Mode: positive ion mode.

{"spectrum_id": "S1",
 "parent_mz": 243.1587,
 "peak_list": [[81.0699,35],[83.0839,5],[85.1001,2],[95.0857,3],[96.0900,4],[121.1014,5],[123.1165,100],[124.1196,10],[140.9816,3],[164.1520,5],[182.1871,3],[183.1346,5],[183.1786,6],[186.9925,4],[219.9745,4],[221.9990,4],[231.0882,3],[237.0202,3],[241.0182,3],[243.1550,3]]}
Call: Likely formula C13H22O4 ([M+H]+, ion C13H23O4+). This scan alone may not settle the call. (p = 0.88). Retention time: 5.1 min.

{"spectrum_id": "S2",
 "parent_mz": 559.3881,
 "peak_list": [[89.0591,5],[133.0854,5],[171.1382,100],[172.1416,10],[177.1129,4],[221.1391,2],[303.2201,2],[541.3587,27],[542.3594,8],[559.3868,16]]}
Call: Low-mass fragments fit 171.1382 C10H19O2+. Formula candidates: C31H51N4O5+ 0.12. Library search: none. Retention time: 5.1 min.

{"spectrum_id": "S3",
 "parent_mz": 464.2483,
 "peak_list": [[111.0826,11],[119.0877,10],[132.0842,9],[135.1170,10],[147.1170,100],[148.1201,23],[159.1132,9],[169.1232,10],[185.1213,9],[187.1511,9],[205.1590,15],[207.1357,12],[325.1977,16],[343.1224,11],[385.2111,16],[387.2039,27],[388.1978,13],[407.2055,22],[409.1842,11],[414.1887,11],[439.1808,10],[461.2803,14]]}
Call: Likely formula C21H34O10 ([M+NH4]+, ion C21H38NO10+). This scan alone may not settle the call. (p = 0.86). Retention time: 5.0 min.

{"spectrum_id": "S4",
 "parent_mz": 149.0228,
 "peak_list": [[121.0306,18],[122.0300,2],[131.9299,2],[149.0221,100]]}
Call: Ion formula probably C8H5O3+. May be an in-source fragment. Retention time: 4.8 min.

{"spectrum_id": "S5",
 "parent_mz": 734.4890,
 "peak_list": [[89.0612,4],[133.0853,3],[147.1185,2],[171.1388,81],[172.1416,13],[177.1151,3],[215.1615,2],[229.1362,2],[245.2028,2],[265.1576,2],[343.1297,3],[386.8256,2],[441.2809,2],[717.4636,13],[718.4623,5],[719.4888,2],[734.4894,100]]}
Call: Mass differences fit NH3 to 717.4636. Ion formula probably C34H72NO15+. This ion alone may not settle the call. Retention time: 5.1 min.

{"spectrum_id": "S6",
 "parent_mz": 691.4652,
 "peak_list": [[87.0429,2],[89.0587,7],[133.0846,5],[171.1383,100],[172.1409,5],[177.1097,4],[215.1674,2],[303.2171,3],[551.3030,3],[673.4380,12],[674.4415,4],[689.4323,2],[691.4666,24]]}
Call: Ion formula probably C32H68NO14+. The selected precursor is its M+1 isotope peak. (p = 0.59). Retention time: 5.1 min.

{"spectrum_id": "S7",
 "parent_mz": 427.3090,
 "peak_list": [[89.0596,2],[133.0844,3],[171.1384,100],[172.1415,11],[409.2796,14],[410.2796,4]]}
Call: Low-mass fragments fit 171.1384 C10H19O2+. Formula candidates: C22H43N4O2S+ 0.19; C25H39N4O2+ 0.17. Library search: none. Retention time: 5.0 min.

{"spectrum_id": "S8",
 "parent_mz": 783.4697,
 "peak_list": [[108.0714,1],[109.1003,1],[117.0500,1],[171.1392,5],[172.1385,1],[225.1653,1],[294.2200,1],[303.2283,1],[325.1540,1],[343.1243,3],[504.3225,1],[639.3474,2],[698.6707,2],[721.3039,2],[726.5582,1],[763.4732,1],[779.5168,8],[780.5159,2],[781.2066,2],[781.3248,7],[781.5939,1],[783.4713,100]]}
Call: Ion formula probably C36H72NaO16+. This scan alone may not settle the call. Retention time: 5.1 min.

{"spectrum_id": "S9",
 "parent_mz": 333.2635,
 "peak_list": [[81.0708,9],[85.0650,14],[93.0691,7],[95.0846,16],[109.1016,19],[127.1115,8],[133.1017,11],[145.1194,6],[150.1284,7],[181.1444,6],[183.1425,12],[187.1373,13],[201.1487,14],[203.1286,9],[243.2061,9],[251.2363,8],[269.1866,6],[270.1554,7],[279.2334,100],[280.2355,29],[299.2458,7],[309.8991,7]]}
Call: Ion formula probably C18H37O5+. Retention time: 4.9 min.

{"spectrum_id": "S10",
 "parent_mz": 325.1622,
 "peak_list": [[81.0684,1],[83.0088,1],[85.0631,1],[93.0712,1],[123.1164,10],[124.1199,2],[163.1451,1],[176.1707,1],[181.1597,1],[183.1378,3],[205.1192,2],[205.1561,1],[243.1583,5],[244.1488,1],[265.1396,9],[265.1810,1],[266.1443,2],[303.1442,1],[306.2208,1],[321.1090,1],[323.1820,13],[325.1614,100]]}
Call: Mass differences fit C2H4O2 to 265.1396. Ion formula probably C15H26NaO6+. This scan alone may not settle the call. (p = 0.77). Retention time: 5.1 min.

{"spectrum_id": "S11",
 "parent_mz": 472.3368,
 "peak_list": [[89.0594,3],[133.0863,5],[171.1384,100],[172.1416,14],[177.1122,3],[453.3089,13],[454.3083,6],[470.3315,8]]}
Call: Low-mass fragments fit 171.1384 C10H19O2+, 133.0863 C6H13O3+. Formula candidates: C24H46N3O6+ 0.26. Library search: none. Retention time: 5.0 min.

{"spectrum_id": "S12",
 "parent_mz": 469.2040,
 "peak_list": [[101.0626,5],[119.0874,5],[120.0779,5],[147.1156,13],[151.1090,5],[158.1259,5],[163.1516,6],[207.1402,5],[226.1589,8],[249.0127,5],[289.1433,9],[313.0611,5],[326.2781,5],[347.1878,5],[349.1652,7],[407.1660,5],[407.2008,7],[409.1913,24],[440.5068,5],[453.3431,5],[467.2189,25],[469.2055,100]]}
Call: Ion formula probably C21H34NaO10+. This scan alone may not settle the call. Retention time: 5.0 min.

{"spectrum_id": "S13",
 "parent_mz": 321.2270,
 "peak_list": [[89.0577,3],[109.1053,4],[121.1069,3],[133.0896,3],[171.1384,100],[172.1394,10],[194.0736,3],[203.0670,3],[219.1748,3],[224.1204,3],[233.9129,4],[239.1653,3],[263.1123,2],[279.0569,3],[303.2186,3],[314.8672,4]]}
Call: Likely 2-[2-[2-(2-hydroxyethoxy)ethoxy]ethoxy]ethyl octanoate, CCCCCCCC(=O)OCCOCCOCCOCCO (C16H32O6, [M+H]+). This scan alone may not settle the call. (p = 0.74). Retention time: 5.0 min.
Possible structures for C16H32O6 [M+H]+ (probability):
  2-[2-[2-(2-hydroxyethoxy)ethoxy]ethoxy]ethyl octanoate, CCCCCCCC(=O)OCCOCCOCCOCCO, p=0.74
  something else, p=0.26

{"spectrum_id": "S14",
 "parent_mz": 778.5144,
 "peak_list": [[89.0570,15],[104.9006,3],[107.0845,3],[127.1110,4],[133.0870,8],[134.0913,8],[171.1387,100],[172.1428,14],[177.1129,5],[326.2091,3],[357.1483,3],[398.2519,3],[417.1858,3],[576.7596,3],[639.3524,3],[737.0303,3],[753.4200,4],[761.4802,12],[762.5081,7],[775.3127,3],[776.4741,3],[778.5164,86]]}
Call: Ion formula probably C36H76NO16+. This ion alone may not settle the call. (p = 0.77). Retention time: 5.1 min.

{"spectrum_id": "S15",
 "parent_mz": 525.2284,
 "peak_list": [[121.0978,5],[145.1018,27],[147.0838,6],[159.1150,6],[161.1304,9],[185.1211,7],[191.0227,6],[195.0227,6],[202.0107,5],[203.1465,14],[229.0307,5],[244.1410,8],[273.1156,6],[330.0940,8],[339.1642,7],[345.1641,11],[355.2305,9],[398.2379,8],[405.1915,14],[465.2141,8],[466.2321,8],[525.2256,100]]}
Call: Mass differences fit C6H12O6 to 345.1641. Low-mass fragments fit 145.1018 C11H13+. Formula: undetermined. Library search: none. Retention time: 4.9 min.

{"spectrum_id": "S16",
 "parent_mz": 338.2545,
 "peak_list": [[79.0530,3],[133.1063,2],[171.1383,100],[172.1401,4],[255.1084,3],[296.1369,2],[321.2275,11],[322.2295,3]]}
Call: Mass differences fit NH3 to 321.2275. Tentatively 2-[2-[2-(2-hydroxyethoxy)ethoxy]ethoxy]ethyl octanoate, CCCCCCCC(=O)OCCOCCOCCOCCO (C16H32O6, [M+NH4]+). (p = 0.70). Retention time: 4.9 min.
Possible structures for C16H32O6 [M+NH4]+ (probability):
  2-[2-[2-(2-hydroxyethoxy)ethoxy]ethoxy]ethyl octanoate, CCCCCCCC(=O)OCCOCCOCCOCCO, p=0.70
  CCCCC(CC)C(=O)OCCOCCOCCOCCO, p=0.04
  something else, p=0.26

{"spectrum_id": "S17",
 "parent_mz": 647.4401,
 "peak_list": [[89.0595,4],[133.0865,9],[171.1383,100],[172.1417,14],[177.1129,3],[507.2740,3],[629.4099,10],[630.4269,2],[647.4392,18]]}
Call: Low-mass fragments fit 171.1383 C10H19O2+, 133.0865 C6H13O3+. Formula: undetermined. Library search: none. Retention time: 5.1 min.

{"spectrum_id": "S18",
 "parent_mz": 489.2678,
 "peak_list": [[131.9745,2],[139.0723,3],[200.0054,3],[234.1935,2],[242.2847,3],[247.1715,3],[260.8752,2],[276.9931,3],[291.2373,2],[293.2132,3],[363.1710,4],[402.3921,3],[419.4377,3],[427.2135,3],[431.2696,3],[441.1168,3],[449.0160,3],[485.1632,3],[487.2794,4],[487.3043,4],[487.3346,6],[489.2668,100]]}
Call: Ion formula probably C22H42NaO10+. This scan alone may not settle the call. Retention time: 5.1 min.

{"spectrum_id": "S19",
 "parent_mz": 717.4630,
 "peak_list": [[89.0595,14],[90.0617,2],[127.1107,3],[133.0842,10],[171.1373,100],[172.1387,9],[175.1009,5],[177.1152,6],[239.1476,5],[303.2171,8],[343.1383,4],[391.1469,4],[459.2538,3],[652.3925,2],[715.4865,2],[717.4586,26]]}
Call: Likely CCCCCCCC(=O)OCCOCCOCCOCCOCCOCCOCCOCCOCCOCCOCCOCCOCCO (C34H68O15, [M+H]+). (p = 0.71). Retention time: 5.1 min.
Possible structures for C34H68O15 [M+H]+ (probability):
  CCCCCCCC(=O)OCCOCCOCCOCCOCCOCCOCCOCCOCCOCCOCCOCCOCCO, p=0.71
  something else, p=0.29

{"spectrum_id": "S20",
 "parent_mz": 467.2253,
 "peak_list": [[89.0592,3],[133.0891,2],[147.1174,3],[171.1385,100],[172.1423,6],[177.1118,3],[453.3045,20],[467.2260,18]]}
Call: Ion formula probably C22H36NaO9+. This scan alone may not settle the call. (p = 0.69). Retention time: 5.0 min.

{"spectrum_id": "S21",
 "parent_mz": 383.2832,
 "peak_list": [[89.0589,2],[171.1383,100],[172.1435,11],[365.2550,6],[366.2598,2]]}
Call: Likely formula C18H36O7 ([M+NH4]+, ion C18H40NO7+). The selected precursor is its M+1 isotope peak. (p = 0.80). Retention time: 5.0 min.

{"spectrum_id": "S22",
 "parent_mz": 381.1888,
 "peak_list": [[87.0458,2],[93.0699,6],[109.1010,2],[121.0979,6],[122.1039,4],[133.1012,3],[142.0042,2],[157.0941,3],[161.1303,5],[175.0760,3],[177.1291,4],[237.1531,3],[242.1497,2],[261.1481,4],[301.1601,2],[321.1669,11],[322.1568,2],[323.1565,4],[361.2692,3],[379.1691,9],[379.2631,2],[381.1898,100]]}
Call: Mass differences fit C2H4O2 to 321.1669. Ion formula probably C18H30NaO7+. Retention time: 4.7 min.

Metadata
Organism or sample type: Homo sapiens
Acquired on: maXis impact HD
Preparation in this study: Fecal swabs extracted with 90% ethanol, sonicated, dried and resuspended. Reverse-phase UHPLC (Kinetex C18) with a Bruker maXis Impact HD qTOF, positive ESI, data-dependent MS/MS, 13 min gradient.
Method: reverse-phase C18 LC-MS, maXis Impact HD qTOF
Extract: 90% ethanol-water
Material: stool (fecal swab)
Title: American Gut Phase 1 - Metabolomics
Keywords: human, stool, fecal, metabolome
